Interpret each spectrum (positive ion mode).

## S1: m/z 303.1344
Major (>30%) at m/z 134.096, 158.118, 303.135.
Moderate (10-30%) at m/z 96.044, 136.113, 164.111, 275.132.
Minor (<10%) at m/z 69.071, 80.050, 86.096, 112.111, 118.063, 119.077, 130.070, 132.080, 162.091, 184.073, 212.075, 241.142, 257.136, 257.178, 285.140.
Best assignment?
Low-mass fragments fit 158.118 C8H16NO2+, 136.113 C9H14N+, 134.096 C9H12N+, 112.111 C7H14N+, 86.096 C5H12N+, 80.050 C5H6N+. Formula candidates: C16H19N2O4+ (57% of fragment height). Eluted at 211 s.

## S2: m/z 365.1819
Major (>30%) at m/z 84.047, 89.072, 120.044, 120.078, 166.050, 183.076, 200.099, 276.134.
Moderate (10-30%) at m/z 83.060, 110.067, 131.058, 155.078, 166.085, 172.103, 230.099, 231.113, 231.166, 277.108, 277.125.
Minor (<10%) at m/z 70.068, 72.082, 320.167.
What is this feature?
[M+H]+ of C17H24N4O5; a weak lead is Ala-Gln-Phe, CC(N)C(=O)NC(CCC(N)=O)C(=O)NC(Cc1ccccc1)C(=O)O or something close to it. Confidence 0.67. Eluted at 212 s.
Structure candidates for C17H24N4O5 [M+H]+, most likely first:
- 0.67 Ala-Gln-Phe, CC(N)C(=O)NC(CCC(N)=O)C(=O)NC(Cc1ccccc1)C(=O)O
- 0.33 something else
Annotated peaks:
- 72.082 = C4H10N+
- 83.060 = C4H7N2+
- 89.072 = C3H9N2O+
- 120.044 = C7H6NO+
- 166.050 = C8H8NO3+ (C9H17N3O2 lost)
- 183.076 = C8H11N2O3+ (C9H14N2O2 lost)
- 231.113 = C13H15N2O2+ (C4H10N2O3 lost)
- 276.134 = C14H18N3O3+ (C3H7NO2 lost)

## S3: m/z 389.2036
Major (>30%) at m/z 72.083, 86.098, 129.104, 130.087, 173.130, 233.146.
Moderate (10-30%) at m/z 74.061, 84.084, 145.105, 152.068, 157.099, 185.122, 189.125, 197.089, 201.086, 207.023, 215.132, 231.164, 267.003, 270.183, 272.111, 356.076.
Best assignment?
Tentative composition C16H29N4O7+. Another ion of the same compound would help confirm this. Confidence 0.75. Eluted at 210 s.
Annotated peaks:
- 74.061 = C3H8NO+
- 86.098 = C5H12N+
- 129.104 = C6H13N2O+
- 130.087 = C6H12NO2+
- 173.130 = C8H17N2O2+
- 189.125 = C8H17N2O3+
- 197.089 = C4H13N4O5+ (C12H16O2 lost)
- 201.086 = C8H13N2O4+ (C8H16N2O3 lost)

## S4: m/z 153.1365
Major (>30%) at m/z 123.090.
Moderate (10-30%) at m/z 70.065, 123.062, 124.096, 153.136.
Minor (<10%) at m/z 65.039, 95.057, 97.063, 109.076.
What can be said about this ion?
Low-mass fragments fit 70.065 C4H8N+. Eluted at 207 s.

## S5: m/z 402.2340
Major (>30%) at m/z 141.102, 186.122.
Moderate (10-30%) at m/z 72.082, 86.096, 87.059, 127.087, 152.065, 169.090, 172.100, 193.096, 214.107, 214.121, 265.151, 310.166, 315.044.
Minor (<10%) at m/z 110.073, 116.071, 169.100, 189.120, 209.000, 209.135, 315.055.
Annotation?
Low-mass fragments fit 116.071 C5H10NO2+, 86.096 C5H12N+. Eluted at 208 s.

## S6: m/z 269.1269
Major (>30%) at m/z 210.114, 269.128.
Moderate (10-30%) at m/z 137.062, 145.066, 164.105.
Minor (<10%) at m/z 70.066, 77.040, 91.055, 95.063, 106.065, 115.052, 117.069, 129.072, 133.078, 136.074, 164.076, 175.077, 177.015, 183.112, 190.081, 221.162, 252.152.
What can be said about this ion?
Low-mass fragments fit 106.065 C7H8N+, 91.055 C7H7+, 77.040 C6H5+, 70.066 C4H8N+. Eluted at 207 s.

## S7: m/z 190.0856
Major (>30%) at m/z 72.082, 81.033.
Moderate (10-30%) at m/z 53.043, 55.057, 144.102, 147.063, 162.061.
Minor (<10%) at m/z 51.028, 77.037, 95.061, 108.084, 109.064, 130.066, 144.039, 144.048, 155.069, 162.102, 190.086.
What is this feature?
Tentative composition C11H12NO2+. Eluted at 208 s.

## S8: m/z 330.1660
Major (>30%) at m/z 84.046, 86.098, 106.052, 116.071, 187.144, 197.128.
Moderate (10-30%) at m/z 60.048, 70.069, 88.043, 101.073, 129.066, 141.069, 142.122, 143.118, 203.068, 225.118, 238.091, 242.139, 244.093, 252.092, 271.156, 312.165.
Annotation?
Tentative composition C14H24N3O6+. Confidence 0.65. Eluted at 210 s.
Annotated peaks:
- 84.046 = C4H6NO+
- 116.071 = C5H10NO2+
- 129.066 = C5H9N2O2+
- 141.069 = C11H9+ (C3H15N3O6 lost)
- 142.122 = C8H16NO+ (C6H8N2O5 lost)
- 143.118 = C7H15N2O+ (C7H9NO5 lost)
- 187.144 = C9H19N2O2+ (C5H5NO4 lost)
- 197.128 = C10H17N2O2+ (C4H7NO4 lost)
- 242.139 = C12H20NO4+ (C2H4N2O2 lost)
- 244.093 = C9H14N3O5+ (C5H10O lost)

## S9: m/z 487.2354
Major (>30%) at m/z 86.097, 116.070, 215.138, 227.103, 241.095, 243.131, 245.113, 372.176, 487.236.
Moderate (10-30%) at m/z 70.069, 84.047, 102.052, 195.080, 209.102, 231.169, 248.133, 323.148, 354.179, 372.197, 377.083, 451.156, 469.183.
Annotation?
Low-mass fragments fit 116.070 C5H10NO2+, 86.097 C5H12N+. Eluted at 208 s.

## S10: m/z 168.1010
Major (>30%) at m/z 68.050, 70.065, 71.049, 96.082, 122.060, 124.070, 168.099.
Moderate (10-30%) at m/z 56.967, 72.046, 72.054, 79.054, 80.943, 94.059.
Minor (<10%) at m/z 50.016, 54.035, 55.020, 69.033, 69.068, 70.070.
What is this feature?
Mass differences fit C2H6O to 122.060. Low-mass fragments fit 96.082 C6H10N+, 79.054 C6H7+, 70.065 C4H8N+, 68.050 C4H6N+. Eluted at 210 s.

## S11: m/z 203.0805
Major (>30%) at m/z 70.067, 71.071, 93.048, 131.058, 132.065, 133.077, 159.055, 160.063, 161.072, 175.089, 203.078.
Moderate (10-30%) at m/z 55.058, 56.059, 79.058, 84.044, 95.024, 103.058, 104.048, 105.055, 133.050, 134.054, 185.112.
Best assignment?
Mass differences fit C2H2O to 161.072. Low-mass fragments fit 132.065 C5H10NO3+, 84.044 C4H6NO+. Eluted at 207 s.

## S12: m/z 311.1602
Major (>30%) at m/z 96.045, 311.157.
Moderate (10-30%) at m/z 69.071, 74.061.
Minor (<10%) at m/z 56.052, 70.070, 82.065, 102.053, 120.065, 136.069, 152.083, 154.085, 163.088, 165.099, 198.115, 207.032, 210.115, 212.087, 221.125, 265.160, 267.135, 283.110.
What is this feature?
Low-mass fragments fit 120.065 C4H10NO3+, 74.061 C3H8NO+. Formula candidates: C15H23N2O5+ (61% of fragment height). Eluted at 208 s.

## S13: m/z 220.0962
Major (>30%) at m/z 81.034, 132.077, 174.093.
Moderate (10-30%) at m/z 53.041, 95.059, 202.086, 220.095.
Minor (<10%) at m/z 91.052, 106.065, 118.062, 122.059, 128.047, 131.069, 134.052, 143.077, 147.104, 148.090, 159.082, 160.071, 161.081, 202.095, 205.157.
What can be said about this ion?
Tentative composition C12H14NO3+. This spectrum alone may not be enough to confirm it. Confidence 0.64. Eluted at 207 s.
Annotated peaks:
- 81.034 = C5H5O+ (C7H9NO2 lost)
- 106.065 = C7H8N+ (C5H6O3 lost)
- 122.059 = C7H8NO+ (C5H6O2 lost)
- 202.086 = C12H12NO2+ (H2O lost)
- 220.095 = C12H14NO3+ (precursor)

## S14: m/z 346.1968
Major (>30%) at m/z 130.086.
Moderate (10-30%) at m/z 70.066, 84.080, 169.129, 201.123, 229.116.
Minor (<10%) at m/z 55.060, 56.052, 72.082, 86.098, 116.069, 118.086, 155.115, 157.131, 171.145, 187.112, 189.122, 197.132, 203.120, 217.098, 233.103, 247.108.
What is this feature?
Tentative composition C15H28N3O6+. Confidence 0.69. Eluted at 212 s.
Annotated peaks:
- 70.066 = C4H8N+
- 84.080 = C5H10N+
- 86.098 = C5H12N+
- 118.086 = C5H12NO2+
- 130.086 = C6H12NO2+
- 187.112 = C13H15O+ (C2H13N3O5 lost)
- 189.122 = C8H17N2O3+ (C7H11NO3 lost)
- 201.123 = C9H17N2O3+ (C6H11NO3 lost)
- 233.103 = C10H17O6+ (C5H11N3 lost)

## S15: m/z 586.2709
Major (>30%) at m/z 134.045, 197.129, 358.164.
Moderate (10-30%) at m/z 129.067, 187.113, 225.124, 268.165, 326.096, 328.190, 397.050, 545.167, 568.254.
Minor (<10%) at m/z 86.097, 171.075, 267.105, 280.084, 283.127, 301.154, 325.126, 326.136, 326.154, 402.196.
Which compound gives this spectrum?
Low-mass fragments fit 86.097 C5H12N+. Eluted at 207 s.

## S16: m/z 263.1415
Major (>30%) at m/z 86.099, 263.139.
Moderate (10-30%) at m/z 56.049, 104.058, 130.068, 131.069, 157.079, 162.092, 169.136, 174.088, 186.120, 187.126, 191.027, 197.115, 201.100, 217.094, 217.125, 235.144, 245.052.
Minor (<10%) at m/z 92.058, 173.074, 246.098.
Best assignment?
Low-mass fragments fit 56.049 C3H6N+. Eluted at 211 s.

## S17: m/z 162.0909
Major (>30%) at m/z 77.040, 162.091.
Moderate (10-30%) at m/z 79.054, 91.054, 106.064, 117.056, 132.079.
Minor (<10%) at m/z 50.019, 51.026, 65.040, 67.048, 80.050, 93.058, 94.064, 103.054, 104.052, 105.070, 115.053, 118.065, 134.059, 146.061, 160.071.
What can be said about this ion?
C10H12NO+; most likely C10H11NO as [M+H]+. No structure assigned. Confidence 0.85. Eluted at 209 s.
Annotated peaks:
- 65.040 = C5H5+ (C5H7NO lost)
- 77.040 = C6H5+ (C4H7NO lost)
- 79.054 = C6H7+ (C4H5NO lost)
- 80.050 = C5H6N+ (C5H6O lost)
- 91.054 = C7H7+ (C3H5NO lost)
- 103.054 = C8H7+ (C2H5NO lost)
- 105.070 = C8H9+ (C2H3NO lost)
- 106.064 = C7H8N+ (C3H4O lost)
- 115.053 = C9H7+ (CH5NO lost)
- 118.065 = C8H8N+ (C2H4O lost)
- 134.059 = C8H8NO+ (C2H4 lost)
- 146.061 = C9H8NO+ (CH4 lost)
- 162.091 = C10H12NO+ (precursor)

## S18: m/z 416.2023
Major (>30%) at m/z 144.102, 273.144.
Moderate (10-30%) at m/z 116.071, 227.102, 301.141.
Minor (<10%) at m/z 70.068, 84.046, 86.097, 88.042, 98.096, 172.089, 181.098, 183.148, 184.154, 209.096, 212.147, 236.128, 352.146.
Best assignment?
Tentative composition C18H30N3O8+. Confidence 0.61. Eluted at 210 s.
Annotated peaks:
- 98.096 = C6H12N+
- 116.071 = C5H10NO2+
- 144.102 = C7H14NO2+
- 183.148 = C10H19N2O+
- 209.096 = C15H13O+
- 227.102 = C10H15N2O4+ (C8H15NO4 lost)
- 236.128 = C13H18NO3+ (C5H12N2O5 lost)
- 273.144 = C12H21N2O5+ (C6H9NO3 lost)
- 301.141 = C13H21N2O6+ (C5H9NO2 lost)

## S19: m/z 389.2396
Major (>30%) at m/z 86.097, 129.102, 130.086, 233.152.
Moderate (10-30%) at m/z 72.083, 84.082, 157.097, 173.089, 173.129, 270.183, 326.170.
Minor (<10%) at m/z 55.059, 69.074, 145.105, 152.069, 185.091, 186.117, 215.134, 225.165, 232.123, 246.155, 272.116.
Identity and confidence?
Tentative composition C17H33N4O6+. Confidence 0.88. Eluted at 209 s.
Annotated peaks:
- 84.082 = C5H10N+
- 86.097 = C5H12N+
- 129.102 = C6H13N2O+
- 130.086 = C6H12NO2+
- 157.097 = C7H13N2O2+
- 173.129 = C8H17N2O2+
- 233.152 = C10H21N2O4+ (C7H12N2O2 lost)
- 270.183 = C13H24N3O3+ (C4H9NO3 lost)
- 326.170 = C15H24N3O5+ (C2H9NO lost)

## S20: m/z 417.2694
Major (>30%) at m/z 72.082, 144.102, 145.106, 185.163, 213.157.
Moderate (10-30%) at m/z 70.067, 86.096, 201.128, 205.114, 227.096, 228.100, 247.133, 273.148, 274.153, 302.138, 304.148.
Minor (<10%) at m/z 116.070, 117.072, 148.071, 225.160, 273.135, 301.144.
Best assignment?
C19H37N4O6+; most likely C19H36N4O6 as [M+H]+. No structure assigned. Likely class: Polypeptides. Confidence 0.78. Eluted at 209 s.
Annotated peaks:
- 72.082 = C4H10N+
- 86.096 = C5H12N+
- 116.070 = C5H10NO2+
- 144.102 = C7H14NO2+
- 148.071 = C4H10N3O3+
- 201.128 = C14H17O+
- 225.160 = C12H21N2O2+ (C7H16N2O4 lost)
- 273.148 = C17H21O3+ (C2H16N4O3 lost)
- 304.148 = C12H22N3O6+ (C7H15N lost)

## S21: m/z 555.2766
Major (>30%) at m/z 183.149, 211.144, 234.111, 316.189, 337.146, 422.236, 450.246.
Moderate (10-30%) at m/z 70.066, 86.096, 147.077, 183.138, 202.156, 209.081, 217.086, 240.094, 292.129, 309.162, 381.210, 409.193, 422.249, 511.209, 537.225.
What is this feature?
Low-mass fragments fit 86.096 C5H12N+, 70.066 C4H8N+. Eluted at 210 s.

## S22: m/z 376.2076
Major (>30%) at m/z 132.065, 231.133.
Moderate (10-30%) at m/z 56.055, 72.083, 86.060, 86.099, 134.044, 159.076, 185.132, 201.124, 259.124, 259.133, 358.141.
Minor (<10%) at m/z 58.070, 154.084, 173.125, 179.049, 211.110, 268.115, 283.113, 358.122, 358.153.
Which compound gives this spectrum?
Tentative composition C16H30N3O7+. Confidence 0.57. Eluted at 208 s.
Annotated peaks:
- 86.060 = C4H8NO+
- 132.065 = C5H10NO3+
- 134.044 = C4H8NO4+
- 159.076 = C6H11N2O3+
- 179.049 = C13H7O+ (C3H23N3O6 lost)
- 185.132 = C14H17+ (C2H13N3O7 lost)
- 201.124 = C9H17N2O3+ (C7H13NO4 lost)
- 231.133 = C10H19N2O4+ (C6H11NO3 lost)
- 268.115 = C8H18N3O7+ (C8H12 lost)

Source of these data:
Source given for the study: vinegar
Mass spectrometer: Agilent 5977B,  TripleTOF5600
Material: commercial vinegar
Data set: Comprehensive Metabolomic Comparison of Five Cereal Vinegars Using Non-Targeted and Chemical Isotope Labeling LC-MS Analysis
